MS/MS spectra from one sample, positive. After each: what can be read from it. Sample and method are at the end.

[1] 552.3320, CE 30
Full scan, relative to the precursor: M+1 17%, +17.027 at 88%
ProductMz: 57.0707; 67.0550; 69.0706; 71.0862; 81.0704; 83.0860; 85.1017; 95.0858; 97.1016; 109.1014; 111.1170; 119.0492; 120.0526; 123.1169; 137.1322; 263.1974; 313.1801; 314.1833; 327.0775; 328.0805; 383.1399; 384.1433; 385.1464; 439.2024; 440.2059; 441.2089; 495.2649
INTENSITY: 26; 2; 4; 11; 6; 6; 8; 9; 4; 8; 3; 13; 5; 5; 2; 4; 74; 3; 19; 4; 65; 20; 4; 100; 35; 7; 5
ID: Low-mass fragments fit 109.1014 C8H13+, 95.0858 C7H11+, 85.1017 C6H13+, 83.0860 C6H11+, 81.0704 C6H9+, 71.0862 C5H11+. Elutes at 16.6 min.

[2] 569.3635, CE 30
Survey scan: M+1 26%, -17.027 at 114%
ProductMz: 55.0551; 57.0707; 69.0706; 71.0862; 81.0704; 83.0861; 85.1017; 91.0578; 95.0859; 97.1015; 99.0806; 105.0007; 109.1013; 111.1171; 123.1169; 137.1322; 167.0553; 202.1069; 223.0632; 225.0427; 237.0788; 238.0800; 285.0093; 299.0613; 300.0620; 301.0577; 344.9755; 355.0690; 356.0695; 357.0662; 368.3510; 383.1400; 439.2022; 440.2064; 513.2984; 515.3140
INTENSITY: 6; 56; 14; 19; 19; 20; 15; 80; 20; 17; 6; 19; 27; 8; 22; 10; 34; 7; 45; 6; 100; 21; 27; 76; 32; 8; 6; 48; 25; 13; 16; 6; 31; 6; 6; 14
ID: Low-mass fragments fit 137.1322 C10H17+, 111.1171 C8H15+, 109.1013 C8H13+, 99.0806 C6H11O+, 97.1015 C7H13+, 95.0859 C7H11+, 85.1017 C6H13+, 83.0861 C6H11+, 81.0704 C6H9+, 71.0862 C5H11+. Elutes at 16.6 min.

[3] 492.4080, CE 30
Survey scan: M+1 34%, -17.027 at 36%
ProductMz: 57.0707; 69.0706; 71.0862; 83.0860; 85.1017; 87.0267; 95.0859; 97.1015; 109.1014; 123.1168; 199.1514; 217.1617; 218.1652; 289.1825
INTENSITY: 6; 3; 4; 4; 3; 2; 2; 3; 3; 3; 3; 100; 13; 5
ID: Ranked ion formulas (unconfirmed): C27H58NO4S+, score 0.14. Elutes at 16.6 min.

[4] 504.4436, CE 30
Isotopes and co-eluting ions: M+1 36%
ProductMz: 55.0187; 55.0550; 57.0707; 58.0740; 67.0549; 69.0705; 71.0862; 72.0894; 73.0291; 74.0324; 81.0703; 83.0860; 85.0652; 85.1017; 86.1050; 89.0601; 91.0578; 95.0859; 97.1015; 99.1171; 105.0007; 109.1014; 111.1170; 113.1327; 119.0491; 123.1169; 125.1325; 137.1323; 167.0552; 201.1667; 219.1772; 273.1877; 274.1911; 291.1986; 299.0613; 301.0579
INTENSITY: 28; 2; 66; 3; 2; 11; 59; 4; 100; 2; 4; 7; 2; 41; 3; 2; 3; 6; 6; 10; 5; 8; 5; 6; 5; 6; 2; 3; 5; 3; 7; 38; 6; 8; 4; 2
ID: Low-mass fragments fit 113.1327 C8H17+, 111.1170 C8H15+, 109.1014 C8H13+, 99.1171 C7H15+, 97.1015 C7H13+, 95.0859 C7H11+, 85.1017 C6H13+, 83.0860 C6H11+, 73.0291 C3H5O2+, 71.0862 C5H11+, 69.0705 C5H9+. Elutes at 16.6 min.

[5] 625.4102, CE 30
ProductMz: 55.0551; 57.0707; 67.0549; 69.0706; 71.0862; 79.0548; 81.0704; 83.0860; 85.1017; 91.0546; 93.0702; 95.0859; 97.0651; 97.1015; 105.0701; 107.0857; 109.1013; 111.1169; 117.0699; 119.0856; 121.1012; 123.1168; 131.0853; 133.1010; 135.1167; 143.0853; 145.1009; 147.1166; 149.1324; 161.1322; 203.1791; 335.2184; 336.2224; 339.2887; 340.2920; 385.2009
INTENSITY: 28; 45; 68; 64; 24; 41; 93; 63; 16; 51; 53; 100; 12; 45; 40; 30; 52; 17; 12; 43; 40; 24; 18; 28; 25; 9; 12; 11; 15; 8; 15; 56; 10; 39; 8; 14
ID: Low-mass fragments fit 161.1322 C12H17+, 149.1324 C11H17+, 147.1166 C11H15+, 145.1009 C11H13+, 143.0853 C11H11+, 135.1167 C10H15+, 133.1010 C10H13+, 131.0853 C10H11+, 121.1012 C9H13+, 119.0856 C9H11+, 117.0699 C9H9+, 111.1169 C8H15+, 109.1013 C8H13+, 107.0857 C8H11+, 105.0701 C8H9+, 97.1015 C7H13+, 97.0651 C6H9O+, 95.0859 C7H11+, 93.0702 C7H9+, 91.0546 C7H7+, 85.1017 C6H13+, 83.0860 C6H11+, 81.0704 C6H9+, 79.0548 C6H7+, 71.0862 C5H11+, 69.0706 C5H9+, 67.0549 C5H7+. Often a marker: 91.0546 (benzyl or tropylium); isomers are possible. The spectrum may be mixed. Elutes at 16.6 min.

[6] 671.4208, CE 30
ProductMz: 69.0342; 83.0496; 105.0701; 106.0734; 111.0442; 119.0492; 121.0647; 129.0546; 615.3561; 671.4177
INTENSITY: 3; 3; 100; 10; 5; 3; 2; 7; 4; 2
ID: Low-mass fragments fit 129.0546 C6H9O3+, 105.0701 C8H9+. Ranked ion formulas (unconfirmed): C45H55N2O3+, score 0.15. The spectrum may be mixed. Elutes at 16.6 min.

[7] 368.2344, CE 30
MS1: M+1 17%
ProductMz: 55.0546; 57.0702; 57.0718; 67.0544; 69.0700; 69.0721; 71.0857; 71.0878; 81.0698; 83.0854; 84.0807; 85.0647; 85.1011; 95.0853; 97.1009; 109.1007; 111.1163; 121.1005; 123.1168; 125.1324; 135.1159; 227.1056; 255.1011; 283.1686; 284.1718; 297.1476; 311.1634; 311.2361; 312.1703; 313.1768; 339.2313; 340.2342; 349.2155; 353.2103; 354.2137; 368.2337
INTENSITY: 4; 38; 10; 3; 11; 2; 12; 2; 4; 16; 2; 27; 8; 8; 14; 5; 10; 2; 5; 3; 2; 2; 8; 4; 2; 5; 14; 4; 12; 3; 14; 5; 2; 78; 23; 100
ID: Low-mass fragments fit 97.1009 C7H13+, 95.0853 C7H11+, 85.1011 C6H13+, 85.0647 C5H9O+, 83.0854 C6H11+, 81.0698 C6H9+, 71.0857 C5H11+, 69.0700 C5H9+, 57.0702 C4H9+. Elutes at 16.6 min.

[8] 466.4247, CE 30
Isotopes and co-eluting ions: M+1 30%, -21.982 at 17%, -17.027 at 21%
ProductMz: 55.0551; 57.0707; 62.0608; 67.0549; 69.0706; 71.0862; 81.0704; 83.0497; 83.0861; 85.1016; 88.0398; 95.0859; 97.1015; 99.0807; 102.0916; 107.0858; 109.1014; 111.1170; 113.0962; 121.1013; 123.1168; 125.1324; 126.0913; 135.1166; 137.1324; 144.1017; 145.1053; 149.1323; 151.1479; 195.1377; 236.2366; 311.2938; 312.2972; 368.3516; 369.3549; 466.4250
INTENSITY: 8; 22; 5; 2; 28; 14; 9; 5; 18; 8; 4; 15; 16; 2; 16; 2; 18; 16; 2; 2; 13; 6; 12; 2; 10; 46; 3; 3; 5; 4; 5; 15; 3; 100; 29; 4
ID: Low-mass fragments fit 137.1324 C10H17+, 126.0913 C7H12NO+, 125.1324 C9H17+, 111.1170 C8H15+, 109.1014 C8H13+, 102.0916 C5H12NO+, 97.1015 C7H13+, 95.0859 C7H11+, 85.1016 C6H13+, 83.0861 C6H11+, 83.0497 C5H7O+, 81.0704 C6H9+, 71.0862 C5H11+, 69.0706 C5H9+. Elutes at 16.6 min.

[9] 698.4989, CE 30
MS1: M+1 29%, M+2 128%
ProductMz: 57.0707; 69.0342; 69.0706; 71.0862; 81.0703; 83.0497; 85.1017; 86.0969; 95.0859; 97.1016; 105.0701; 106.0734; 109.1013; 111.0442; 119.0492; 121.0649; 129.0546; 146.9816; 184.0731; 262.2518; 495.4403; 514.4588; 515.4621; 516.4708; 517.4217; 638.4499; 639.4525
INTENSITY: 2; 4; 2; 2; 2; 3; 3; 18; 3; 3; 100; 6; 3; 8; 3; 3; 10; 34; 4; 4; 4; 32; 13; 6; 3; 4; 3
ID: Low-mass fragments fit 129.0546 C6H9O3+, 111.0442 C6H7O2+, 105.0701 C8H9+, 86.0969 C5H12N+. Elutes at 16.6 min.

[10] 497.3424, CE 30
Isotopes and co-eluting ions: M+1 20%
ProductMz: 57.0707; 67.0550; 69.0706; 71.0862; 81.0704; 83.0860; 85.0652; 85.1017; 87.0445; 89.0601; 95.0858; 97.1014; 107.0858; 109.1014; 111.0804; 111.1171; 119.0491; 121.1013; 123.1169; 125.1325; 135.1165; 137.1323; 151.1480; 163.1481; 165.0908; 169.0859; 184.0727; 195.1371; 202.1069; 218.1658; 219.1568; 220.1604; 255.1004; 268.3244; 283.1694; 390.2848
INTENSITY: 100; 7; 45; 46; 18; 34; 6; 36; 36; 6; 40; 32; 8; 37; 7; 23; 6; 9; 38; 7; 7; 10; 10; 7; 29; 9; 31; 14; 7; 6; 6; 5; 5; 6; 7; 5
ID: Low-mass fragments fit 163.1481 C12H19+, 151.1480 C11H19+, 137.1323 C10H17+, 135.1165 C10H15+, 125.1325 C9H17+, 121.1013 C9H13+, 111.1171 C8H15+, 111.0804 C7H11O+, 109.1014 C8H13+, 107.0858 C8H11+, 97.1014 C7H13+, 95.0858 C7H11+, 89.0601 C4H9O2+, 87.0445 C4H7O2+, 85.1017 C6H13+, 85.0652 C5H9O+, 83.0860 C6H11+, 81.0704 C6H9+, 71.0862 C5H11+, 69.0706 C5H9+. Elutes at 16.6 min.

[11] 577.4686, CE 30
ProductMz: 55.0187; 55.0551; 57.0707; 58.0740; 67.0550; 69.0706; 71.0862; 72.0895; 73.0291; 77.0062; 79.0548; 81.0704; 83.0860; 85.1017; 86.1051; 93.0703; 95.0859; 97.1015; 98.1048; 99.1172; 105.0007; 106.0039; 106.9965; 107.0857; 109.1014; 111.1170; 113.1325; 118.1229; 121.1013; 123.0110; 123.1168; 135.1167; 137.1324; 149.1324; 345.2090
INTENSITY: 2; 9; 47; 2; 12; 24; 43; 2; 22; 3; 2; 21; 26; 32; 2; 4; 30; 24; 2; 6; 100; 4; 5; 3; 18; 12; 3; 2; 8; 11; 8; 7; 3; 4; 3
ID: Likely formula C32H62O5S ([M+NH4]+, ion C32H66NO5S+). What was isolated is the M+1 isotope of that ion. The spectrum may be mixed. Elutes at 16.6 min.

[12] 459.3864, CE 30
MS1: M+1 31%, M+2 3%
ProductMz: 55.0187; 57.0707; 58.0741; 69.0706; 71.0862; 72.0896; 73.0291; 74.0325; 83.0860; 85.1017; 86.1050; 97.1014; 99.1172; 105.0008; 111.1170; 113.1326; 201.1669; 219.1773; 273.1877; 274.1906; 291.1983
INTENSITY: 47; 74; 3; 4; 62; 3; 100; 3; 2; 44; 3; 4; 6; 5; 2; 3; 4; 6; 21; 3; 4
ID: Low-mass fragments fit 99.1172 C7H15+, 85.1017 C6H13+, 73.0291 C3H5O2+, 71.0862 C5H11+. Elutes at 16.6 min.

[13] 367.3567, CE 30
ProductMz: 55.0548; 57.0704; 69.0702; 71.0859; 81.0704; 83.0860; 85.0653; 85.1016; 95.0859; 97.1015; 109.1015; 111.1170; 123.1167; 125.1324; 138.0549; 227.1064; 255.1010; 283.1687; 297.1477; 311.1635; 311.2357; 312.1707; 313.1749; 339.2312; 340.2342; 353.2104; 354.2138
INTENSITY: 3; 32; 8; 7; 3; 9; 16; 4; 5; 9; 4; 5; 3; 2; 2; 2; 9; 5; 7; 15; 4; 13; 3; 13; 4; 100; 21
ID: Likely formula C24H46O2 ([M+H]+, ion C24H47O2+). Some main peaks are unassigned, so the spectrum may be mixed. The spectrum may be mixed. Elutes at 16.6 min.

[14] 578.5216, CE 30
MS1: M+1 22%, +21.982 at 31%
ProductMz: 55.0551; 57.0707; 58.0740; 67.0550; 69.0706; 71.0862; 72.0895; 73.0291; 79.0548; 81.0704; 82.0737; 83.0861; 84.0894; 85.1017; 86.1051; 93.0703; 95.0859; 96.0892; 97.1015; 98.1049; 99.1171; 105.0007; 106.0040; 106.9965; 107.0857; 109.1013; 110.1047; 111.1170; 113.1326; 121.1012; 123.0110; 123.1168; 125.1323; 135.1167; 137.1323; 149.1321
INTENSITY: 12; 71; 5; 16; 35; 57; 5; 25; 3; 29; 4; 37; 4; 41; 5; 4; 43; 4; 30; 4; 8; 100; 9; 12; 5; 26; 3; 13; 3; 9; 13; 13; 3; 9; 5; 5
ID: Low-mass fragments fit 137.1323 C10H17+, 135.1167 C10H15+, 121.1012 C9H13+, 111.1170 C8H15+, 109.1013 C8H13+, 99.1171 C7H15+, 97.1015 C7H13+, 95.0859 C7H11+, 85.1017 C6H13+, 83.0861 C6H11+, 81.0704 C6H9+, 73.0291 C3H5O2+, 71.0862 C5H11+, 69.0706 C5H9+, 67.0550 C5H7+. Elutes at 16.6 min.

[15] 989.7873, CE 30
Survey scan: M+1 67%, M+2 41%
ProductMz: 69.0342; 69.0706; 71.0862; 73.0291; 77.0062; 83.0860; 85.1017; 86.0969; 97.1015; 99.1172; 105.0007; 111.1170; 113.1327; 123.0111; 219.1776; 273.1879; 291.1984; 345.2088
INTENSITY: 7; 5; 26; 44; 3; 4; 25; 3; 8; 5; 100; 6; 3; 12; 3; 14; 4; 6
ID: Low-mass fragments fit 111.1170 C8H15+, 99.1172 C7H15+, 97.1015 C7H13+, 85.1017 C6H13+, 73.0291 C3H5O2+, 71.0862 C5H11+, 69.0706 C5H9+, 69.0342 C4H5O+. Elutes at 16.6 min.

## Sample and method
Source: Cricetulus griseus
Instrument: Thermo Q Exactive Orbitrap
Extract: acidified chloroform/methanol (1:2)
Material: Golgi membrane from CHO cells
Run details: Golgi membrane sample; chromatography: Reversed phase; ACQUITY BEH C8 column (2.1 × 100 mm, 1.7 µm)
Dataset: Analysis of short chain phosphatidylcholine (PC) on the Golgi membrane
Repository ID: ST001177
